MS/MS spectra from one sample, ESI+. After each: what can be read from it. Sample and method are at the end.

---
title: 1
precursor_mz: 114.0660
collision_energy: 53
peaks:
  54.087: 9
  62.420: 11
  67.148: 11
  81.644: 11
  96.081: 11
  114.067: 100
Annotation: Tentative composition C4H8N3O+. A better scan would help confirm this. Elutes at 20.6 min.

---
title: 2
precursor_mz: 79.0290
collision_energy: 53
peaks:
  52.019: 100  # C3H2N+
  62.800: 12
Annotation: Tentative composition C4H3N2+. A better scan would help confirm this. Estimated probability 0.88. Elutes at 20.6 min.
Candidates for C4H2N2 [M+H]+, with the chance of each: fumaronitrile, N#CC=CC#N: 0.10; not listed: 0.90

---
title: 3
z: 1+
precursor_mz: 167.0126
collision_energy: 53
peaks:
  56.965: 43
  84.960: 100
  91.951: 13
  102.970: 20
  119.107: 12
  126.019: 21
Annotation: Reads as inorganic or metal-containing ion. Estimated probability 0.80. Elutes at 20.6 min.

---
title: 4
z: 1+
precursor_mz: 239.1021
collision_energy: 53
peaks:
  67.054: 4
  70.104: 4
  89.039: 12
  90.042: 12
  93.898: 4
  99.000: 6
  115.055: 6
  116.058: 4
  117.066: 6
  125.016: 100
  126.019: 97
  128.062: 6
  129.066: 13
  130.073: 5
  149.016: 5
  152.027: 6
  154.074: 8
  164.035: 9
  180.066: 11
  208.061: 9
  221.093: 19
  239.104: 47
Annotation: The ion is C13H17ClNO+. The selected precursor is its M+1 isotope peak. Elutes at 20.6 min.

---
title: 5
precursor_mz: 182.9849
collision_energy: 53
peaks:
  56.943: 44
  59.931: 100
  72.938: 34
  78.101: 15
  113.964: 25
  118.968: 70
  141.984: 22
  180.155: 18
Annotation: Reads as inorganic or metal-containing ion. Estimated probability 0.80. Elutes at 20.6 min.

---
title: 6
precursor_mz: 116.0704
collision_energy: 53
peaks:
  70.065: 100  # C4H8N+
  71.013: 7  # C3H3O2+
  88.040: 8  # C3H6NO2+
  116.071: 14  # C5H10NO2+ precursor
Annotation: [M+H]+ of C5H9NO2; best candidate, uncertain: Proline, O=C(O)C1CCCN1. Class: Carboxylic acids and derivatives. Estimated probability 0.59. Elutes at 20.6 min.
Candidates for C5H9NO2 [M+H]+, with the chance of each: Proline, O=C(O)C1CCCN1: 0.59; not listed: 0.41

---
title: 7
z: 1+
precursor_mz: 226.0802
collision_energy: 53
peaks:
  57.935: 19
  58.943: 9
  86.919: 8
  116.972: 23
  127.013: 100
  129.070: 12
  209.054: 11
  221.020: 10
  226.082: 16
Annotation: The ion is C12H15ClNO+. The selected precursor is its M+2 isotope peak. Elutes at 20.7 min.

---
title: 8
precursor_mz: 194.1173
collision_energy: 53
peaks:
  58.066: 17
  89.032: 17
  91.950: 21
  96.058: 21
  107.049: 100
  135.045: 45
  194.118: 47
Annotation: Neutral losses: C3H9N to 135.045. Elutes at 20.7 min.

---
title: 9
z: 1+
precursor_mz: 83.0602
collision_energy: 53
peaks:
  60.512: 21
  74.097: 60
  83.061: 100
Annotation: The ion is C4H7N2+. A better scan would help confirm this. Elutes at 20.7 min.

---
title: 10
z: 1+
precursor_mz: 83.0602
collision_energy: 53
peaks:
  56.050: 100  # C3H6N+
  58.348: 16
  60.269: 17
  60.810: 16
  66.073: 21
  67.469: 18
Annotation: Ion C4H7N2+, likely [M+H]+ of C4H6N2; structure open. Estimated probability 0.91. Elutes at 20.7 min.
Candidates for C4H6N2 [M+H]+, with the chance of each: Fomepizole, Cc1cn[nH]c1: 0.15; 1-Methylimidazole, Cn1ccnc1: 0.03; not listed: 0.82

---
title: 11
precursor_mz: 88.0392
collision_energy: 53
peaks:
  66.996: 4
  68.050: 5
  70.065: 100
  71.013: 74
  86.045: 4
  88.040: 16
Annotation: The ion is C3H6NO2+. The spectrum may be mixed. Elutes at 20.7 min.

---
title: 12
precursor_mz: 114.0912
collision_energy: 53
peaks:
  51.409: 11
  68.050: 25  # C4H6N+
  83.708: 12
  114.092: 100  # C6H12NO+ precursor
Annotation: Ion C6H12NO+, likely [M+H]+ of C6H11NO; structure open. A better scan would help confirm this. Estimated probability 0.80. The spectrum may be mixed. Elutes at 20.7 min.
Candidates, with the chance of each: Leucine, CC(C)CC(N)C(=O)O as [M+H-H2O]+: 0.09; Caprolactam, OC1=NCCCCC1 as [M+H]+: 0.03; 1-Ethyl-2-pyrrolidinone, CCN1CCCC1=O as [M+H]+: 0.03; not listed: 0.85

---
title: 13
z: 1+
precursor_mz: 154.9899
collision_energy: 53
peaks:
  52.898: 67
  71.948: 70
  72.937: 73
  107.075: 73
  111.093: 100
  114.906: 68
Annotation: Reads as inorganic or metal-containing ion. Estimated probability 0.65. Elutes at 20.7 min.

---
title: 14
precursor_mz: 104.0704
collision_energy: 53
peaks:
  58.066: 51  # C3H8N+
  59.073: 6
  60.081: 100  # C3H10N+
Annotation: Ion C4H10NO2+, likely [M+H]+ of C4H9NO2; structure open. Estimated probability 0.74. The spectrum may be mixed. Elutes at 20.7 min.

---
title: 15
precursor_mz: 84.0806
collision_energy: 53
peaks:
  56.050: 41  # C3H6N+
  60.278: 8
  74.350: 9
  84.081: 100  # C5H10N+ precursor
Annotation: The ion is C5H10N+. A better scan would help confirm this. Estimated probability 0.98. The spectrum may be mixed. Elutes at 20.8 min.
Candidates for C5H11NO [M+H-H2O]+, with the chance of each: Prolinol, OCC1CCCN1: 0.22; not listed: 0.78

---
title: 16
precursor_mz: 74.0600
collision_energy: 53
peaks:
  56.050: 69  # C3H6N+
  57.034: 39  # C3H5O+
  57.038: 6
  57.070: 100
  58.933: 6
  63.800: 8
  74.060: 57  # C3H8NO+ precursor
Annotation: Tentative composition C3H8NO+. This spectrum alone may not be enough to confirm it. Estimated probability 0.66. The spectrum may be mixed. Elutes at 20.8 min.
Candidates for C3H7NO [M+H]+, with the chance of each: N-Methylacetamide, CNC(C)=O: 0.09; Propanamide, CCC(N)=O: 0.07; 3-methylaziridin-2-ol, CC1NC1O: 0.06; Acetone oxime, CC(C)=NO: 0.04; 3-aminoprop-2-en-1-ol, NC=CCO: 0.03; not listed: 0.71

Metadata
Organism: Rattus norvegicus
Mass spectrometer: Thermo Q Exactive Orbitrap
Treatment: fluoxetine
Material: serum
Health: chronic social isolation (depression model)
Dose: 15 mg/kg/day
Time: 3 weeks treatment
Run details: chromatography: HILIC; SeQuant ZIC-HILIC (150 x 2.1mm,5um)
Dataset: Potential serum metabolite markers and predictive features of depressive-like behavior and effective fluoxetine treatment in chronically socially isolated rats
